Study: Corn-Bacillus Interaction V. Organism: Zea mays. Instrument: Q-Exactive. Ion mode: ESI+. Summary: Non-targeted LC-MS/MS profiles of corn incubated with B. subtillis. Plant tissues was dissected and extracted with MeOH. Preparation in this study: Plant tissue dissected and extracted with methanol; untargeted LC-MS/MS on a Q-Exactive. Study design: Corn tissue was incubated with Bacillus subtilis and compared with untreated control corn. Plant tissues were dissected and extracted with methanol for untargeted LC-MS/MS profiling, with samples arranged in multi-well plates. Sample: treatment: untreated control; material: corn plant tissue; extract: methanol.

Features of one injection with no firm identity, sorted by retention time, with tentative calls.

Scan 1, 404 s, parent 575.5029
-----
79.0544(21) C6H7+
81.0701(95) C6H9+
83.0857(32) C6H11+
85.1013(27) C6H13+
93.0700(25) C7H9+
95.0856(100) C7H11+
97.1013(21) C7H13+
109.1012(56) C8H13+
123.1168(23) C9H15+
575.5042(85) C37H67O4+ (precursor)
-----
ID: Tentative composition C37H67O4+. This spectrum alone may not be enough to confirm it. Estimated probability 0.65.

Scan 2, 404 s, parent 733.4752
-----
81.0701(21) C6H9+
95.0856(18) C7H11+
109.1013(9) C8H13+
134.9818(100) CH5NaO4P+
575.5028(7)
599.5041(12)
621.4857(68)
622.4890(37)
623.4965(10)
733.4771(23) C40H71NaO8P+ (precursor)
-----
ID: Tentatively CCCCCC=CCC=CCCCCCCCC(=O)OCC(COP(=O)(O)OC)OC(=O)CCCCCCCC=CCC=CCCCCC or a related isomer (C40H71O8P, [M+Na]+). Estimated probability 0.60.
Structure candidates for C40H71O8P [M+Na]+, most likely first: CCCCCC=CCC=CCCCCCCCC(=O)OCC(COP(=O)(O)OC)OC(=O)CCCCCCCC=CCC=CCCCCC (60%) | CCC=CCC=CCC=CCCCCCCCCCC(=O)OC(COC(=O)CCCCCCCC=CCCCCCC)COP(=O)(O)OC (4%) | other (36%)

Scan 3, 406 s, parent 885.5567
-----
519.2387(10) C32H31N4O3+
547.2336(100) C33H31N4O4+
548.2359(41)
549.2451(7)
579.2595(12) C34H35N4O5+
606.2463(13) C35H34N4O6+•
607.2549(75) C35H35N4O6+
608.2582(31)
609.2643(8)
885.5527(11) C55H73N4O6+ (precursor)
-----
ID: Ion C55H73N4O6+, likely [M+H]+ of C55H72N4O6; structure open. Likely class: Tetrapyrroles and derivatives. Estimated probability 0.89.
Structure candidates for C55H72N4O6 [M+H]+, most likely first: C=CC1=C(C)C2=NC1=CC1=NC(=C(CC)C1=CO)C=c1[nH]c3c(c1C)C(=O)C(C(=O)OC)C=3C1=NC(=C2)C(C)C1CCC(=O)OCC=C(C)CCCC(C)CCCC(C)CCCC(C)C (30%) | C=CC1=C(C)C2=NC1=CC1=NC(=CC3=NC4=C(C5=NC(=C2)C(C)C5CCC(=O)OCC=C(C)CCCC(C)CCCC(C)CCCC(C)C)C(O)(C(=O)OC)C(=O)C4=C3C)C(CC)=C1C (7%) | C=CC1=C2C=C3N=C(C=c4[nH]c5c(c4C)C(=O)C(C(=O)OC)C=5C4=NC(=CC(=N2)C1=CO)C(C)C4CCC(=O)OCC=C(C)CCCC(C)CCCC(C)CCCC(C)C)C(CC)=C3C (4%) | other (59%)

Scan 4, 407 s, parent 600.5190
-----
81.0700(43) C6H9+
93.0699(28) C7H9+
109.1012(34) C8H13+
149.1326(60) C11H17+
159.1170(30) C12H15+
173.1173(54) C9H17O3+
187.1329(32) C10H19O3+
195.1379(100) C12H19O2+
227.1643(47) C13H23O3+
277.2157(34) C18H29O2+
-----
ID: Tentative composition C35H70NO6+. Estimated probability 0.59.

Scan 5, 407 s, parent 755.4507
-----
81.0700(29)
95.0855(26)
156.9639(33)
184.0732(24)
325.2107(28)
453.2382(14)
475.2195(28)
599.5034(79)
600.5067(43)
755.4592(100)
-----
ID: Fragments with one fitting formula: 95.0855 C7H11+, 81.0700 C6H9+.

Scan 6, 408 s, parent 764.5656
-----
80.0551(1)
81.0700(5) C6H9+
95.0863(4) C7H11+
117.0919(1) C6H13O2+
120.9675(3)
123.1179(1)
482.3186(3)
575.5009(7)
576.5190(4) C33H70NO6+
764.5651(100) C42H79NNaO9+ (precursor)
-----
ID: Ion C42H79NNaO9+, likely [M+Na]+ of C42H79NO9; structure open. This scan alone may not settle the call. Estimated probability 0.76.

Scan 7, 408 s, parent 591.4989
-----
81.0701(100) C6H9+
95.0855(91) C7H11+
109.1014(58) C8H13+
121.1012(36) C9H13+
123.1166(31) C9H15+
137.1340(27)
243.2141(27)
261.2210(29) C18H29O+
279.2315(100) C18H31O2+
293.2467(34) C19H33O2+
-----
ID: Tentative composition C37H67O5+. Estimated probability 0.80.

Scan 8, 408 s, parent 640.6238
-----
95.0856(14) C7H11+
264.2682(62) C18H34N+
265.2756(15)
282.2787(68) C18H36NO+
300.2894(57) C18H38NO2+
318.3009(20) C18H40NO3+
340.3581(24) C22H46NO+
622.6141(100) C40H80NO3+ (loss of H2O)
623.6167(59)
640.6220(15) C40H82NO4+ (precursor)
-----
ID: Likely the lipid Cer 40:0;O3 (C40H81NO4, [M+H]+). Estimated probability 0.75.

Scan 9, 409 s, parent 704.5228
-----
81.0700(27) C6H9+
83.0856(10) C6H11+
85.1013(8) C6H13+
95.0855(28) C7H11+
109.1012(16) C8H13+
123.1168(8) C9H15+
169.0260(10) C4H10O5P+
575.5034(100) C37H67O4+
576.5069(48)
577.5118(9)
-----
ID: Ion C38H75NO8P+, likely [M+NH4]+ of C38H71O8P; structure open. Likely class: Glycerophospholipids. Estimated probability 0.97.
Structure candidates for C38H71O8P [M+NH4]+, most likely first: CCCCCC=CCC=CCCCCCCCC(=O)OC(COC(=O)CCCCCCCCCCCCCCC)COP(=O)(O)OC (30%) | CCCCCC=CCC=CCCCCCCCC(=O)OCC(COP(=O)(O)OC)OC(=O)CCCCCCCCCCCCCCC (in silico) (4%) | other (66%)

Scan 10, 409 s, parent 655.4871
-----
81.0707(3) C6H9+
83.0864(2) C6H11+
95.0865(3) C7H11+
109.1023(3)
317.1745(2) C19H25O4+
317.2084(43) C18H30NaO3+
318.2118(10)
339.2893(5) C21H39O3+
373.2345(9) C21H34NaO4+
655.4911(100) C39H68NaO6+ (precursor)
-----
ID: Tentative composition C39H68NaO6+.

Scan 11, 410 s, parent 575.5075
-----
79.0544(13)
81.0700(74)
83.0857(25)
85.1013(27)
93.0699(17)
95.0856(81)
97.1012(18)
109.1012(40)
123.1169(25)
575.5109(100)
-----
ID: Fragments with one fitting formula: 123.1169 C9H15+, 109.1012 C8H13+, 97.1012 C7H13+, 95.0856 C7H11+, 93.0699 C7H9+, 85.1013 C6H13+, 83.0857 C6H11+, 81.0700 C6H9+, 79.0544 C6H7+.

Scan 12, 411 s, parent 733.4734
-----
81.0700(24) C6H9+
93.0699(7) C7H9+
95.0856(19) C7H11+
109.1013(8) C8H13+
134.9818(100) CH5NaO4P+
599.5035(10)
621.4855(61)
622.4886(30)
623.4967(9)
733.4760(21) C40H71NaO8P+ (precursor)
-----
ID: Tentatively CCCCCC=CCC=CCCCCCCCC(=O)OCC(COP(=O)(O)OC)OC(=O)CCCCCCCC=CCC=CCCCCC or a related isomer (C40H71O8P, [M+Na]+). This scan alone may not settle the call. Estimated probability 0.53.
Structure candidates for C40H71O8P [M+Na]+, most likely first: CCCCCC=CCC=CCCCCCCCC(=O)OCC(COP(=O)(O)OC)OC(=O)CCCCCCCC=CCC=CCCCCC (53%) | CCC=CCC=CCC=CCCCCCCCCCC(=O)OC(COC(=O)CCCCCCCC=CCCCCCC)COP(=O)(O)OC (3%) | other (44%)

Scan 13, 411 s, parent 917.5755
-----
503.2439(100)
504.2473(36)
521.2535(30)
552.2718(37)
565.2438(69) C33H33N4O5+
579.2601(89) C34H35N4O5+
580.2642(39)
607.2549(58) C35H35N4O6+
639.2805(61) C36H39N4O7+
885.5504(41) C55H73N4O6+ (loss of CH4O)
-----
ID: Tentative composition C56H77N4O7+. Estimated probability 0.54.
Structure candidates for C56H76N4O7 [M+H]+, most likely first: C=Cc1c(C)c2cc3nc(c4c5nc(cc6[nH]c(cc1[nH]2)c(C)c6CC)C(C)=C5C(=O)OC4(OC)C(=O)OC)C(CCC(=O)OCC=C(C)CCCC(C)CCCC(C)CCCC(C)C)C3C (26%) | C=Cc1c2[nH]c(c1C)C=C1N=C(C(=C(O)C(=O)OC)C3=NC(=CC4=NC(=C2)C(C)=C4CC)C(C)=C3C(=O)OC)C(CCC(=O)OCC=C(C)CCCC(C)CCCC(C)CCCC(C)C)C1C (4%) | other (70%)

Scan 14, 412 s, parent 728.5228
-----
81.0701(48) C6H9+
93.0699(16) C7H9+
95.0856(43) C7H11+
109.1012(19) C8H13+
123.1168(12) C9H15+
169.0261(14) C4H10O5P+
575.5035(14) C37H67O4+
599.5035(100) C39H67O4+
600.5069(53)
601.5143(14)
-----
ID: Tentative composition C40H75NO8P+. Estimated probability 0.79.

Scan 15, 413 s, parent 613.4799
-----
81.0707(4) C6H9+
89.0606(10)
95.0864(3) C7H11+
109.1023(4)
333.2415(7)
380.9946(3)
409.7536(3)
516.8282(3)
546.8085(3)
613.4791(100) C37H66NaO5+ (precursor)
-----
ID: Tentative composition C37H66NaO5+. Estimated probability 0.51.
Structure candidates for C37H66O5 [M+Na]+, most likely first: annojahnin, CCCCCCCCCCCCC=CCCC(O)C(O)CCCCCCC(=O)CCCCCCCC1=CC(C)OC1=O (11%) | CCCCCCCCCCCC1CCC(C2CCC(C(O)CCCCCCCCCCCCC3=CC(C)OC3=O)O2)O1 (5%) | CCCCCCCCCCC(O)C1CCC(C2CCC(CCCCCCCCCCCCCC3=CC(C)OC3=O)O2)O1 (4%) | other (80%)

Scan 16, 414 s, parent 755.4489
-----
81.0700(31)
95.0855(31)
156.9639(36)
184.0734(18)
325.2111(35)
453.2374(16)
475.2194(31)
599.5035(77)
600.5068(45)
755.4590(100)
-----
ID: Fragments with one fitting formula: 95.0855 C7H11+, 81.0700 C6H9+.

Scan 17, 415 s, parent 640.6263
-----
95.0865(20) C7H11+
264.2683(61) C18H34N+
282.2789(76) C18H36NO+
283.2862(19)
300.2892(49) C18H38NO2+
318.3052(14)
340.3633(20)
604.6174(14)
622.6133(100) C40H80NO3+ (loss of H2O)
623.6150(56)
-----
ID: Likely the lipid Cer 40:0;O3 (C40H81NO4, [M+H]+). Estimated probability 0.74.

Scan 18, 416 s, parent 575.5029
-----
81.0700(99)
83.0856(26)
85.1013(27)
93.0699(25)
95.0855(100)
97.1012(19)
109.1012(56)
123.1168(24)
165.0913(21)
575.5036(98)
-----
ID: Formula candidates: C37H67O4+ (97% of fragment height). Assuming C37H67O4+: fragment formulas: 165.0913 C10H13O2+, 123.1168 C9H15+, 109.1012 C8H13+, 97.1012 C7H13+, 95.0855 C7H11+, 93.0699 C7H9+, 85.1013 C6H13+, 83.0856 C6H11+, 81.0700 C6H9+.

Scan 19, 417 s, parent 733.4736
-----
81.0700(22) C6H9+
93.0699(7) C7H9+
95.0855(17) C7H11+
109.1012(8) C8H13+
134.9818(100) CH5NaO4P+
599.5032(12)
621.4852(68)
622.4888(37)
623.4962(9)
733.4755(24) C40H71NaO8P+ (precursor)
-----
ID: Tentatively CCCCCC=CCC=CCCCCCCCC(=O)OCC(COP(=O)(O)OC)OC(=O)CCCCCCCC=CCC=CCCCCC or a related isomer (C40H71O8P, [M+Na]+). This scan alone may not settle the call. Estimated probability 0.56.
Structure candidates for C40H71O8P [M+Na]+, most likely first: CCCCCC=CCC=CCCCCCCCC(=O)OCC(COP(=O)(O)OC)OC(=O)CCCCCCCC=CCC=CCCCCC (56%) | CCC=CCC=CCC=CCCCCCCCCCC(=O)OC(COC(=O)CCCCCCCC=CCCCCCC)COP(=O)(O)OC (3%) | other (41%)

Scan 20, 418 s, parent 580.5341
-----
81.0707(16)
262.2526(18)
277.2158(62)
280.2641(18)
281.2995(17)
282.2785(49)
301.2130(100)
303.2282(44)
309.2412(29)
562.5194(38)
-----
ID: Fragments with one fitting formula: 81.0707 C6H9+.

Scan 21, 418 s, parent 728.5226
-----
81.0700(51) C6H9+
93.0699(18) C7H9+
95.0855(46) C7H11+
109.1012(22) C8H13+
123.1168(13) C9H15+
169.0260(14) C4H10O5P+
575.5035(14) C37H67O4+
599.5032(100) C39H67O4+
600.5066(53)
601.5140(15)
-----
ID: Likely CCCCCC=CCC=CCCCCCCCC(=O)OCC(COP(=O)(O)OC)OC(=O)CCCCCCCC=CCC=CCCCCC or a close isomer (C40H71O8P, [M+NH4]+). Estimated probability 0.72.
Structure candidates for C40H71O8P [M+NH4]+, most likely first: CCCCCC=CCC=CCCCCCCCC(=O)OCC(COP(=O)(O)OC)OC(=O)CCCCCCCC=CCC=CCCCCC (72%) | CCC=CCC=CCC=CCCCCCCCCCC(=O)OC(COC(=O)CCCCCCCC=CCCCCCC)COP(=O)(O)OC (3%) | other (25%)

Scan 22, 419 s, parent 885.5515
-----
519.2416(8) C32H31N4O3+
547.2335(100) C33H31N4O4+
548.2368(38)
549.2414(6)
579.2611(12) C34H35N4O5+
606.2473(16) C35H34N4O6+•
607.2549(77) C35H35N4O6+
608.2579(33)
609.2674(6) C35H37N4O6+
885.5516(13) C55H73N4O6+ (precursor)
-----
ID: Ion C55H73N4O6+, likely [M+H]+ of C55H72N4O6; structure open. Likely class: Tetrapyrroles and derivatives. Estimated probability 0.89.
Structure candidates for C55H72N4O6 [M+H]+, most likely first: C=CC1=C(C)C2=NC1=CC1=NC(=C(CC)C1=CO)C=c1[nH]c3c(c1C)C(=O)C(C(=O)OC)C=3C1=NC(=C2)C(C)C1CCC(=O)OCC=C(C)CCCC(C)CCCC(C)CCCC(C)C (30%) | C=CC1=C(C)C2=NC1=CC1=NC(=CC3=NC4=C(C5=NC(=C2)C(C)C5CCC(=O)OCC=C(C)CCCC(C)CCCC(C)CCCC(C)C)C(O)(C(=O)OC)C(=O)C4=C3C)C(CC)=C1C (7%) | C=CC1=C2C=C3N=C(C=c4[nH]c5c(c4C)C(=O)C(C(=O)OC)C=5C4=NC(=CC(=N2)C1=CO)C(C)C4CCC(=O)OCC=C(C)CCCC(C)CCCC(C)CCCC(C)C)C(CC)=C3C (4%) | other (59%)
